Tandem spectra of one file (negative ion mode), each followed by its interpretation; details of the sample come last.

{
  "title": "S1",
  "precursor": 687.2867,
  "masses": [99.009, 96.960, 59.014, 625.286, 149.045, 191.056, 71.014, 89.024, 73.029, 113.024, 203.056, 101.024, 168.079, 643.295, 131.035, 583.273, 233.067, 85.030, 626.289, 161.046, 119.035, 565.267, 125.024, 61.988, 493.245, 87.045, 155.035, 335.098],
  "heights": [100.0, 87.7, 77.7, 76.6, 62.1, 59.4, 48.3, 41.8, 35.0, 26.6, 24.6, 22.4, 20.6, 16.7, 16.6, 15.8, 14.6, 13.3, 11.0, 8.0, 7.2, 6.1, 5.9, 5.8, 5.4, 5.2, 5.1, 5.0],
  "label": ["C4H3O3-", "", "C2H3O2-", "C31H45O13- (CH2O3 lost)", "C5H9O5-", "C7H11O6-", "C3H3O2-", "C3H5O3-", "C3H5O2-", "C5H5O3-", "C8H11O6-", "C4H5O3-", "C9H12O3-•", "", "C5H7O4-", "", "C9H13O7-", "C4H5O2-", "", "C6H9O5-", "C4H7O4-", "C29H41O11-", "C6H5O3-", "", "C26H37O9-", "C4H7O2-", "C7H7O4-", "C13H19O10-"]
}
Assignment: Tentative composition C32H47O16-. Energy setting: 27.5.

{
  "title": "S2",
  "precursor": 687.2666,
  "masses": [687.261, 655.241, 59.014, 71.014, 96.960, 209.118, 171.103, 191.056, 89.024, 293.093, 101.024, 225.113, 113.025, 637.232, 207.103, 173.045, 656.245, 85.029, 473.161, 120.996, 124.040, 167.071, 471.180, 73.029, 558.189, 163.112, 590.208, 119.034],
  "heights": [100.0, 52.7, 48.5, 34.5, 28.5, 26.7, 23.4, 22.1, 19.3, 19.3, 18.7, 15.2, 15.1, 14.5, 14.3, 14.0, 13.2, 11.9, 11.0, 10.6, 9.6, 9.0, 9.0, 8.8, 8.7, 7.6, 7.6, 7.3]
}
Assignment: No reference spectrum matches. Formula: undetermined. Mass differences fit CH4O to 655.241. By mass alone: 113.025 C5H5O3-, 101.024 C4H5O3-, 89.024 C3H5O3-, 85.029 C4H5O2-, 73.029 C3H5O2-, 71.014 C3H3O2-, 59.014 C2H3O2-. Commonly read as 113.025 (hexuronic acid or hexose fragment), 89.024 (lactate), though other structures fit. Energy setting: 27.5.

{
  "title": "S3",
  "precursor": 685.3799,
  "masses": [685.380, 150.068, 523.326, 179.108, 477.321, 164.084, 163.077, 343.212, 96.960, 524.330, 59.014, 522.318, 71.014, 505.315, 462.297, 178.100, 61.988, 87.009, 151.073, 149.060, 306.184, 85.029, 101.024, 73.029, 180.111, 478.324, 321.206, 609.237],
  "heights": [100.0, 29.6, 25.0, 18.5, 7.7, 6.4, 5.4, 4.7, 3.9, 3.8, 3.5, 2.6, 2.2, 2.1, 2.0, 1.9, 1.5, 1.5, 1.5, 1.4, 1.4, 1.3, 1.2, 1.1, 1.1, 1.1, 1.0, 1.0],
  "label": ["precursor", "C9H10O2-•", "", "C11H15O2-", "", "C10H12O2-•", "C10H11O2-", "", "", "", "C2H3O2-", "", "C3H3O2-", "", "", "", "", "C3H3O3-", "", "C9H9O2-", "", "C4H5O2-", "C4H5O3-", "", "", "", "", ""]
}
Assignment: Tentative composition C35H57O13-. Energy setting: 27.5.

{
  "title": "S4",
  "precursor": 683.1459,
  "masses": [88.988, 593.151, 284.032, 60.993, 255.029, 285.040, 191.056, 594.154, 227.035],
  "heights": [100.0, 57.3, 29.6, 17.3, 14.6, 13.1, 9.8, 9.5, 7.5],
  "label": ["C2HO4-", "", "C15H8O6-•", "CHO3-", "", "", "C7H11O6-", "", "C13H7O4-"]
}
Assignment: Tentative composition C29H31O19-. Energy setting: 27.5.

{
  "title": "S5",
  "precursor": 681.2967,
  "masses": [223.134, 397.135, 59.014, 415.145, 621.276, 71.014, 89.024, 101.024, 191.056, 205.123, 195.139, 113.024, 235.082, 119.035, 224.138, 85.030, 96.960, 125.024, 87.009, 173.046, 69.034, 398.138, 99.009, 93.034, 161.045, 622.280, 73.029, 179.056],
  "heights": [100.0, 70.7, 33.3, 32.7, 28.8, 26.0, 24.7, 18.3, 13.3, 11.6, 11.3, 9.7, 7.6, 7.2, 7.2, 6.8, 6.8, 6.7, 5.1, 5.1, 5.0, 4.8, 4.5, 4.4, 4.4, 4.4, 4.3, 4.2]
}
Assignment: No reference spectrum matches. Formula: undetermined. Mass differences fit C2H4O2 to 621.276. By mass alone: 173.046 C7H9O5-, 125.024 C6H5O3-, 113.024 C5H5O3-, 101.024 C4H5O3-, 89.024 C3H5O3-, 87.009 C3H3O3-, 85.030 C4H5O2-, 71.014 C3H3O2-, 59.014 C2H3O2-. Commonly read as 89.024 (lactate), though other structures fit. Energy setting: 27.5.

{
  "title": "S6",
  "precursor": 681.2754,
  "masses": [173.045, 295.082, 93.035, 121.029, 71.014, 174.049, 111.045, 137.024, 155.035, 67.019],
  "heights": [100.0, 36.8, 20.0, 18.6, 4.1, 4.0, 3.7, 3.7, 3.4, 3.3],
  "label": ["C7H9O5-", "C14H15O7-", "C6H5O-", "C7H5O2-", "C3H3O2-", "", "", "", "", ""]
}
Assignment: Tentative composition C33H45O15-. Energy setting: 27.5.

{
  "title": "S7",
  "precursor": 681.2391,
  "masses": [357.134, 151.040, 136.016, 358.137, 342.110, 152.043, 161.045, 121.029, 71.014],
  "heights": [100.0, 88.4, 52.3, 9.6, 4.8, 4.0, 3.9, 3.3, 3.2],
  "label": ["", "C8H7O3-", "C7H4O3-•", "", "", "", "", "", ""]
}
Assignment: C32H41O16-; most likely C32H42O16 as [M-H]-. No structure assigned. Class: Lignan glycosides. Energy setting: 27.5.
Ranked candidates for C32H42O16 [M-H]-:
Pinoresinol diglucoside, COc1cc(C2OCC3C(c4ccc(OC5OC(CO)C(O)C(O)C5O)c(OC)c4)OCC23)ccc1OC1OC(CO)C(O)C(O)C1O, p=0.20
COc1cc(C2OCC3C(c4ccc(OC5OC(CO)C(O)C(O)C5OC5OC(CO)C(O)C(O)C5O)c(OC)c4)OCC23)ccc1O, p=0.11
none of these, p=0.69

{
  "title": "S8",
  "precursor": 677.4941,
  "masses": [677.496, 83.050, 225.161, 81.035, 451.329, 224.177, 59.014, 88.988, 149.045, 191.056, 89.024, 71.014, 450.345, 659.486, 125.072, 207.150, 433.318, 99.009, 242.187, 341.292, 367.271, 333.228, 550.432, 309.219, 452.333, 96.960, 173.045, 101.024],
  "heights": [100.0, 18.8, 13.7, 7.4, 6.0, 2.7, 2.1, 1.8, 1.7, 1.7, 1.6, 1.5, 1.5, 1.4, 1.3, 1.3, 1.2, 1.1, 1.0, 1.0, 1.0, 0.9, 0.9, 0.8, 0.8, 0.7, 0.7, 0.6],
  "label": ["precursor", "C5H7O-", "C12H21N2O2-", "C5H5O-", "C24H43N4O4-", "C12H22N3O-", "C2H3O2-", "C2HO4-", "C5H9O5-", "C7H11O6-", "C3H5O3-", "C3H3O2-", "C24H44N5O3-", "C36H63N6O5- (H2O lost)", "C6H9N2O-", "C12H19N2O-", "C24H41N4O3-", "C4H3O3-", "", "C18H37N4O2-", "", "", "", "C17H29N2O3-", "", "", "", ""]
}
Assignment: Tentative composition C36H65N6O6-. Energy setting: 27.5.

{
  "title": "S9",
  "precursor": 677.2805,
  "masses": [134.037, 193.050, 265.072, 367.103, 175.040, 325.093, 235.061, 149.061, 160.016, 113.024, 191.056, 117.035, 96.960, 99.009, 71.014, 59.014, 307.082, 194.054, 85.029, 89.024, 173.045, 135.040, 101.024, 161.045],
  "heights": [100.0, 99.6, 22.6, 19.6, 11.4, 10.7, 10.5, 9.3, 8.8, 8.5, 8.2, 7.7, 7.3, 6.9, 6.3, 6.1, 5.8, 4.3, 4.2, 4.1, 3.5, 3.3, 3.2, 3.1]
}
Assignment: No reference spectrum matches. Formula: undetermined. By mass alone: 113.024 C5H5O3-, 99.009 C4H3O3-, 71.014 C3H3O2-, 59.014 C2H3O2-. Energy setting: 27.5.

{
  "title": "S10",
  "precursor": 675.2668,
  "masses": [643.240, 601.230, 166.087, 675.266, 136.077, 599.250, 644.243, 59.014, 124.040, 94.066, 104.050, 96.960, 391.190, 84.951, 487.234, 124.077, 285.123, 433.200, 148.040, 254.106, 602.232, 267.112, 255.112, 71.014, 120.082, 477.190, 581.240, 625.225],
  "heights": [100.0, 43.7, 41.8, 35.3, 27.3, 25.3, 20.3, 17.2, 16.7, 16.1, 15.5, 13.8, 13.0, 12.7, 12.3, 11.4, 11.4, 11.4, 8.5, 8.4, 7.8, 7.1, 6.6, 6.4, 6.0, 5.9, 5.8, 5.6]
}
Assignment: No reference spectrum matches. Formula: undetermined. By mass alone: 136.077 C8H10NO-, 124.077 C7H10NO-, 124.040 C6H6NO2-, 120.082 C8H10N-, 104.050 C7H6N-, 94.066 C6H8N-, 71.014 C3H3O2-, 59.014 C2H3O2-. Energy setting: 27.5.

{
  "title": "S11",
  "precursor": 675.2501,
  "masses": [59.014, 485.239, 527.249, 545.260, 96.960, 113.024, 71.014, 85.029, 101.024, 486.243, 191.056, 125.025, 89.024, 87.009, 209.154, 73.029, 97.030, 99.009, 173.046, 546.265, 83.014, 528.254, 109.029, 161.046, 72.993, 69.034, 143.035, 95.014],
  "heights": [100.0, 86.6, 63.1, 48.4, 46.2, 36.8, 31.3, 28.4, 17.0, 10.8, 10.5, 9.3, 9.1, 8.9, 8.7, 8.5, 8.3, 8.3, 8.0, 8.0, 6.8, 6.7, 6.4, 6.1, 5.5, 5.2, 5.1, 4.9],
  "label": ["C2H3O2-", "C24H37O10-", "C26H39O11-", "", "", "C5H5O3-", "C3H3O2-", "C4H5O2-", "C4H5O3-", "", "C7H11O6-", "C6H5O3-", "C3H5O3-", "C3H3O3-", "C13H21O2-", "C3H5O2-", "C5H5O2-", "C4H3O3-", "C7H9O5-", "", "C4H3O2-", "", "C6H5O2-", "C6H9O5-", "C2HO3-", "C4H5O-", "C6H7O4-", "C5H3O2-"]
}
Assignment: Tentative composition C30H43O17-. Energy setting: 27.5.

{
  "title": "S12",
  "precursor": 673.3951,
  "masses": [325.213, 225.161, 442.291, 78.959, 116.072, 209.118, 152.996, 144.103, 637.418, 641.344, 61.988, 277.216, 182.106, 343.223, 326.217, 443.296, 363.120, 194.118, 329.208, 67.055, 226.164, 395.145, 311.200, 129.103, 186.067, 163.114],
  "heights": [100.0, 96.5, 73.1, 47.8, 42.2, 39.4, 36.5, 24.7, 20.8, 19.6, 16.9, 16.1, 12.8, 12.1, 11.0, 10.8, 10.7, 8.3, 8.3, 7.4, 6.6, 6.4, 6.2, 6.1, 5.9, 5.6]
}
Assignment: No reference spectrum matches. Formula: undetermined. By mass alone: 163.114 C11H15O-, 144.103 C7H14NO2-, 129.103 C6H13N2O-, 116.072 C5H10NO2-, 67.055 C5H7-. Energy setting: 27.5.

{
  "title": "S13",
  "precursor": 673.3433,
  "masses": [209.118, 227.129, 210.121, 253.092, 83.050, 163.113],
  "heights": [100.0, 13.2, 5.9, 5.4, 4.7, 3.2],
  "label": ["C12H17O3-", "C12H19O4-", "", "", "C5H7O-", ""]
}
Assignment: Likely the lipid MGDG 24:4;O4 (C33H54O14, [M-H]-). Energy setting: 27.5.

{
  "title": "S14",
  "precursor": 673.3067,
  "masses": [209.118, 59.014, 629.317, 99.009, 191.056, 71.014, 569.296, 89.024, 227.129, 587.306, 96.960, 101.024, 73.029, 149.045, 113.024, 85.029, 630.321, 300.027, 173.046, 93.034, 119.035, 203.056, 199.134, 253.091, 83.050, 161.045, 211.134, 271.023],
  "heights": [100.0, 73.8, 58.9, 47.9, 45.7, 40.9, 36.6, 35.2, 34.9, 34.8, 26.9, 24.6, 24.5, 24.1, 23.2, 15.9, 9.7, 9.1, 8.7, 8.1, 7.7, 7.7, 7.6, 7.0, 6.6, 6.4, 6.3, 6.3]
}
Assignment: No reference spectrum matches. Formula: undetermined. Mass differences fit CO2 to 629.317, C3H2O3 to 587.306. By mass alone: 173.046 C7H9O5-, 113.024 C5H5O3-, 101.024 C4H5O3-, 99.009 C4H3O3-, 93.034 C6H5O-, 89.024 C3H5O3-, 85.029 C4H5O2-, 83.050 C5H7O-, 73.029 C3H5O2-, 71.014 C3H3O2-, 59.014 C2H3O2-. Commonly read as 113.024 (hexuronic acid or hexose fragment), 89.024 (lactate), though other structures fit. Energy setting: 27.5.

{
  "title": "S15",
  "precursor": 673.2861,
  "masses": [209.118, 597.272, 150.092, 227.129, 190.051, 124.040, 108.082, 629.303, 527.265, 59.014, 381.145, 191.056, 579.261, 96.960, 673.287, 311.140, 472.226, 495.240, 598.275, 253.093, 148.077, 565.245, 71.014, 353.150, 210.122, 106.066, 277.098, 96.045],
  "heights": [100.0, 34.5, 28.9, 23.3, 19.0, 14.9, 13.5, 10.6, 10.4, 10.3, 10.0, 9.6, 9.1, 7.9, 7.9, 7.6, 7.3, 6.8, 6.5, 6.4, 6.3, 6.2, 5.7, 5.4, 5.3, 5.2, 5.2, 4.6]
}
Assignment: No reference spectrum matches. Formula: undetermined. By mass alone: 124.040 C6H6NO2-, 108.082 C7H10N-, 106.066 C7H8N-, 71.014 C3H3O2-, 59.014 C2H3O2-. Energy setting: 27.5.

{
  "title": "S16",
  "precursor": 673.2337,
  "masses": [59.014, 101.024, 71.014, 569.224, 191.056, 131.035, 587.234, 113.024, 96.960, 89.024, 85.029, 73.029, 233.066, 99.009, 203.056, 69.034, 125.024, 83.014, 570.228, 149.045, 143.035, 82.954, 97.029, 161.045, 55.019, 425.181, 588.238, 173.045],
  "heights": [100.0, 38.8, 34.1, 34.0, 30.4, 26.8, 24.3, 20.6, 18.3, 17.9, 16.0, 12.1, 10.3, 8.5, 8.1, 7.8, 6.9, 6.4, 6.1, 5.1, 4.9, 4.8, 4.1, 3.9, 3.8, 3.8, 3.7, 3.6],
  "label": ["C2H3O2-", "C4H5O3-", "C3H3O2-", "C27H37O13-", "C7H11O6-", "C5H7O4-", "", "C5H5O3-", "", "C3H5O3-", "C4H5O2-", "C3H5O2-", "C9H13O7-", "C4H3O3-", "C8H11O6-", "C4H5O-", "C6H5O3-", "C4H3O2-", "", "C5H9O5-", "C6H7O4-", "", "C5H5O2-", "", "", "", "", ""]
}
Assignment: C30H41O17-; most likely C30H42O17 as [M-H]-. No structure assigned. Energy setting: 27.5.

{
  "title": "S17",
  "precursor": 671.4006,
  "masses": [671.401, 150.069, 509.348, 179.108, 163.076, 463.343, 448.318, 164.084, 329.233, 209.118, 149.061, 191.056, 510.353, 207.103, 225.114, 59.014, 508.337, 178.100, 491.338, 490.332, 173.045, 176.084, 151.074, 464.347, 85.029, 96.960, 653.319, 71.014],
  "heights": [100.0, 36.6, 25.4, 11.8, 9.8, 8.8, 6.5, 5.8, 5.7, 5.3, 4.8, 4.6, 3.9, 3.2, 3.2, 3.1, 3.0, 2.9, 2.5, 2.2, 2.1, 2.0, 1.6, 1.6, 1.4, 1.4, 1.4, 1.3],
  "label": ["precursor", "C9H10O2-•", "C29H49O7-", "C11H15O2-", "C10H11O2-", "C28H47O5-", "", "C10H12O2-•", "", "C12H17O3-", "C9H9O2-", "C7H11O6-", "", "C12H15O3-", "C12H17O4-", "C2H3O2-", "", "", "C29H47O6-", "", "C7H9O5-", "", "", "", "", "", "", ""]
}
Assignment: C35H59O12-; most likely C35H60O12 as [M-H]-. No structure assigned. Class: Prenol lipids. Energy setting: 27.5.

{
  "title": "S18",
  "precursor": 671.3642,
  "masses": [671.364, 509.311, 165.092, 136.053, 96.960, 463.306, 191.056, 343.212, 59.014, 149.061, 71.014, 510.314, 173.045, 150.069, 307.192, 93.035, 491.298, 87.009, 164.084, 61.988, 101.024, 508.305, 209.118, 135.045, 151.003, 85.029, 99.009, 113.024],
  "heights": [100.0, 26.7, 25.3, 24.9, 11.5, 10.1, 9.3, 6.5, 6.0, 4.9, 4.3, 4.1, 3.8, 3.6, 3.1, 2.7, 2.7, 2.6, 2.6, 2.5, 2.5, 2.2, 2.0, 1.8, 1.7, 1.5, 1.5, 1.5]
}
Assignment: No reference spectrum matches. Formula: undetermined. Mass differences fit C6H10O5 to 509.311. By mass alone: 113.024 C5H5O3-, 101.024 C4H5O3-, 99.009 C4H3O3-, 93.035 C6H5O-, 87.009 C3H3O3-, 85.029 C4H5O2-, 71.014 C3H3O2-, 59.014 C2H3O2-. Energy setting: 27.5.

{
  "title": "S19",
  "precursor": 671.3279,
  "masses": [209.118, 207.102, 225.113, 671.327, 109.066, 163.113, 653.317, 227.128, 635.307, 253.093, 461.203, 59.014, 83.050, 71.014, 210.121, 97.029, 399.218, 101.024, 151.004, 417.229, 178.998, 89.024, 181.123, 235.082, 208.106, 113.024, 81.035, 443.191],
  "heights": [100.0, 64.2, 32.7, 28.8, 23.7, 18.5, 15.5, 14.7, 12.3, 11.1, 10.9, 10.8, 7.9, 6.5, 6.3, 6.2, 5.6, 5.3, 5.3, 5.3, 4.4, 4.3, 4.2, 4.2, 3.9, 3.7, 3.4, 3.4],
  "label": ["C12H17O3-", "C12H15O3-", "C12H17O4-", "precursor", "C7H9O-", "C11H15O-", "C33H49O13- (H2O lost)", "C12H19O4-", "C33H47O12- (2 H2O lost)", "", "C21H33O11-", "C2H3O2-", "C5H7O-", "C3H3O2-", "", "C5H5O2-", "C24H31O5-", "C4H5O3-", "", "C24H33O6-", "", "C3H5O3-", "C11H17O2-", "C9H15O7-", "", "", "", ""]
}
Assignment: C33H51O14-; most likely C33H52O14 as [M-H]-. No structure assigned. Energy setting: 27.5.

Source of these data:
Organism listed for the study: Calystegia hederacea
Acquired on: Q Exactive
Dataset: Reference metabolome of Calystegia hederacea, several tissues, redundant spectra removed
